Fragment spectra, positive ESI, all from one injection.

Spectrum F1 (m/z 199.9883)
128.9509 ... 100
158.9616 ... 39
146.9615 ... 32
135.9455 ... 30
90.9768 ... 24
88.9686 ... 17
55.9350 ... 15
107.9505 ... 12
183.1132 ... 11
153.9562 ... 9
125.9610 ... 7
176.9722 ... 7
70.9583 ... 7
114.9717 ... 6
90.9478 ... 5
Reads as inorganic or metal-containing ion. (p = 0.80). Elutes at 0.6 min.

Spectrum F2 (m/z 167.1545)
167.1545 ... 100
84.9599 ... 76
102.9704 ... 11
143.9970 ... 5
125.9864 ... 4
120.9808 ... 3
Best ion formula, uncertain: C10H19N2+. This spectrum alone may not be enough to confirm it. Elutes at 0.6 min.

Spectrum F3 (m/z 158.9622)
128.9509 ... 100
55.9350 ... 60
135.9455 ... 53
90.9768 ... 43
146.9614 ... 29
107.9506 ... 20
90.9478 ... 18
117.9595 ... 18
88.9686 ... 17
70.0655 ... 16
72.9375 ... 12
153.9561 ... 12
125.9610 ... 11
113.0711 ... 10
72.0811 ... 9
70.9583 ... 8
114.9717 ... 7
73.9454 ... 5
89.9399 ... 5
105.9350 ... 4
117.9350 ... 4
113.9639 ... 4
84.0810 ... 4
Reads as inorganic or metal-containing ion. (p = 0.80). Elutes at 0.6 min.

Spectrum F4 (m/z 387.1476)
205.0685 ... 100 C6H14NaO6+
118.0864 ... 26
270.1926 ... 16
70.0655 ... 9
86.0966 ... 8
72.0811 ... 6
Likely Mannitol, OCC(O)C(O)C(O)C(O)CO or a close isomer (C6H14O6, [2M+Na]+). Another ion of the same compound would help confirm this. (p = 0.76). Elutes at 0.6 min.

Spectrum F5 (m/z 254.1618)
254.1615 ... 100 C11H20N5O2+ precursor
195.1129 ... 77 C10H15N2O2+ (loss of CH5N3)
194.1290 ... 13 C10H16N3O+ (loss of CH4N2O)
167.1181 ... 5 C9H15N2O+ (loss of C2H5N3O)
237.1349 ... 5 C11H17N4O2+ (loss of NH3)
[M+H]+ of C11H19N5O2; a weak lead is Verpacamide A, NC(N)=NCCCC1NC(=O)C2CCCN2C1=O or something close to it. (p = 0.60). Elutes at 0.7 min.
Candidates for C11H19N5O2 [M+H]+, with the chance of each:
Verpacamide A, NC(N)=NCCCC1NC(=O)C2CCCN2C1=O: 60%
not listed: 40%

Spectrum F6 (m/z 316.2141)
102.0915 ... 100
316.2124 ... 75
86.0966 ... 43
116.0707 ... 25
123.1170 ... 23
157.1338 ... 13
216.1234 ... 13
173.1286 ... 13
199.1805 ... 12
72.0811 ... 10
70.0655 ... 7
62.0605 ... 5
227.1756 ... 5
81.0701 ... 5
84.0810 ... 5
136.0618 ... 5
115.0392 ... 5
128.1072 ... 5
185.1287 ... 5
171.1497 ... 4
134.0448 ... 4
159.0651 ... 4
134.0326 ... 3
By mass alone: 157.1338 C8H17N2O+, 123.1170 C9H15+, 116.0707 C5H10NO2+, 102.0915 C5H12NO+, 86.0966 C5H12N+, 81.0701 C6H9+, 72.0811 C4H10N+, 70.0655 C4H8N+, 62.0605 C2H8NO+. Possible markers: 86.0966 (leucine or isoleucine immonium). Elutes at 0.7 min.

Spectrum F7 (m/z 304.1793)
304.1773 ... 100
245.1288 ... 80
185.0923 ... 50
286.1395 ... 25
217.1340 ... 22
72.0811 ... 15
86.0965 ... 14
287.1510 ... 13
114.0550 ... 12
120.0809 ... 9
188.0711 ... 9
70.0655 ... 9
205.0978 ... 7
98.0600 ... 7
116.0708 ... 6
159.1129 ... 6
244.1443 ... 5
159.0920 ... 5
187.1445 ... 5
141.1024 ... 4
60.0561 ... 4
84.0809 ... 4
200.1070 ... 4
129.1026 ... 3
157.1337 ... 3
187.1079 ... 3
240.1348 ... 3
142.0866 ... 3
By mass alone: 159.1129 C7H15N2O2+, 159.0920 C10H11N2+, 141.1024 C7H13N2O+, 120.0809 C8H10N+, 116.0708 C5H10NO2+, 114.0550 C5H8NO2+, 98.0600 C5H8NO+, 86.0965 C5H12N+, 72.0811 C4H10N+, 70.0655 C4H8N+. Possible markers: 86.0965 (leucine or isoleucine immonium). Elutes at 0.7 min.

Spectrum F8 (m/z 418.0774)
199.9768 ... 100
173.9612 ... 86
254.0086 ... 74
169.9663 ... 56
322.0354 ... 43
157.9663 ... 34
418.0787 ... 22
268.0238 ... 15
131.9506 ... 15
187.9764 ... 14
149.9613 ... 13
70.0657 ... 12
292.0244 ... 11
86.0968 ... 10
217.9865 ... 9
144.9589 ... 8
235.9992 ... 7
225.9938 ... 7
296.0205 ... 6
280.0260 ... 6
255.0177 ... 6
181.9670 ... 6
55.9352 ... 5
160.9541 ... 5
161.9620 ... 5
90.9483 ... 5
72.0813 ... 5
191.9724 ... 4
Reads as inorganic or metal-containing ion. (p = 0.80). Elutes at 0.7 min.

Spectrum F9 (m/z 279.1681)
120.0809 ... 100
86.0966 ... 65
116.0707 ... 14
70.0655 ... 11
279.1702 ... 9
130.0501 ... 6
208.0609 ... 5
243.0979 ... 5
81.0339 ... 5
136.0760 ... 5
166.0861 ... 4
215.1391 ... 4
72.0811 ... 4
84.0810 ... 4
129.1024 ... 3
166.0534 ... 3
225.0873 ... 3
By mass alone: 130.0501 C5H8NO3+, 116.0707 C5H10NO2+, 86.0966 C5H12N+, 81.0339 C5H5O+, 70.0655 C4H8N+. Possible markers: 86.0966 (leucine or isoleucine immonium). Elutes at 0.7 min.

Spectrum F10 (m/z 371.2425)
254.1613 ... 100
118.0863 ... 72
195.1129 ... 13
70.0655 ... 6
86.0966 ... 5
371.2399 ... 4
By mass alone: 118.0863 C5H12NO2+, 70.0655 C4H8N+. Elutes at 0.7 min.

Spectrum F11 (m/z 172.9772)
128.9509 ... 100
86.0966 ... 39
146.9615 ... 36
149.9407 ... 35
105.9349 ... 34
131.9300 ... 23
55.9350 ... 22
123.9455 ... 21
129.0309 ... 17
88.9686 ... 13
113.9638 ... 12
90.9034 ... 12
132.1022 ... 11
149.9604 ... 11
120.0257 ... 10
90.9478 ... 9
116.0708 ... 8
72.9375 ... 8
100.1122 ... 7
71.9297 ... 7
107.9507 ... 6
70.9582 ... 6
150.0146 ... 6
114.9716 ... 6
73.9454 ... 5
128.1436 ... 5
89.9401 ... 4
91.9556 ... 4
Reads as inorganic or metal-containing ion. (p = 0.80). Elutes at 0.7 min.

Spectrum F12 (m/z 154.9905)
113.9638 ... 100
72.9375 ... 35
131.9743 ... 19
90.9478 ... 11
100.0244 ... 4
Reads as inorganic or metal-containing ion. (p = 0.80). Elutes at 0.7 min.

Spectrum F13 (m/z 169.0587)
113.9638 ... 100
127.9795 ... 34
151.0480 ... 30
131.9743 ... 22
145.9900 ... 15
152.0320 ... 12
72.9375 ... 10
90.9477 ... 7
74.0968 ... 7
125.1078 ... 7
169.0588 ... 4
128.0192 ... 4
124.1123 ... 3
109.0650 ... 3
Best ion formula, uncertain: C5H10N2NaO3+. A better scan would help confirm this. Much of the strong signal is not assigned to this ion. Elutes at 0.7 min.

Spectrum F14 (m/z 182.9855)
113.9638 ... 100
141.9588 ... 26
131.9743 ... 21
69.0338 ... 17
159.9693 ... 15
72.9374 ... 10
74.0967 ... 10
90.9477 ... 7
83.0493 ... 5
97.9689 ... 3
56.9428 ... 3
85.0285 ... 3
Reads as inorganic or metal-containing ion. (p = 0.80). Elutes at 0.8 min.

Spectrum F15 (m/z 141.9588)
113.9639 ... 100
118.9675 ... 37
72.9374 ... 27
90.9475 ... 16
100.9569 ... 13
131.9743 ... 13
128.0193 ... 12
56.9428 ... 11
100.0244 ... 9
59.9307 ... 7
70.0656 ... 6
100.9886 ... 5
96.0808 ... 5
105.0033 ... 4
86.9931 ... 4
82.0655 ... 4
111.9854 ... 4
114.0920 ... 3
Reads as inorganic or metal-containing ion. (p = 0.80). Elutes at 0.8 min.

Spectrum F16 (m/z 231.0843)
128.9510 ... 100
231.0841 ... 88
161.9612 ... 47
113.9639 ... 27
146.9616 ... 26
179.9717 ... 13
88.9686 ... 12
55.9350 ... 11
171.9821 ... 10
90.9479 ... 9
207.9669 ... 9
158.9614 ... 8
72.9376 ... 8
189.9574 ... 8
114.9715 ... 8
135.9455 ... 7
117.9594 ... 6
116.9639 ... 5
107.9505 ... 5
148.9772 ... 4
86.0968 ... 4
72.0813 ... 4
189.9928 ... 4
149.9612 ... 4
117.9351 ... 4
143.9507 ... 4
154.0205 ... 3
Reads as inorganic or metal-containing ion. (p = 0.80). Elutes at 0.9 min.

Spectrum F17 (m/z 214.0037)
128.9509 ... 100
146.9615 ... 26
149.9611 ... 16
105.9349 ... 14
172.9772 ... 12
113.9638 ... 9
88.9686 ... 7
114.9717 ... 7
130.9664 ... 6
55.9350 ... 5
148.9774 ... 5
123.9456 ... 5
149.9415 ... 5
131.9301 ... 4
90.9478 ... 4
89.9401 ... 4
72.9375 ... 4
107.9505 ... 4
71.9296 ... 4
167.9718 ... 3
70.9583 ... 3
Reads as inorganic or metal-containing ion. (p = 0.80). Elutes at 0.9 min.

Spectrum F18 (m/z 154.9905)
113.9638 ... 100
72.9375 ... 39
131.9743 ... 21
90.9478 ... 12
Reads as inorganic or metal-containing ion. (p = 0.80). Elutes at 1.2 min.

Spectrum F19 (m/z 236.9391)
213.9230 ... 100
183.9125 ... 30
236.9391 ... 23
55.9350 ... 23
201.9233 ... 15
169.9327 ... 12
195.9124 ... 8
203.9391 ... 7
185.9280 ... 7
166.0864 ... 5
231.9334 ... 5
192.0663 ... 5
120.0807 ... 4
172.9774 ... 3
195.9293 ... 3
Reads as inorganic or metal-containing ion. (p = 0.80). Elutes at 1.2 min.

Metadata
Mass spectrometer: Q Exactive
This injection: method: reverse phase C18, positive ESI, Q Exactive; material: Lettuce; extract: methanol-water 1:1
Dataset: Burger ingredients common human diet
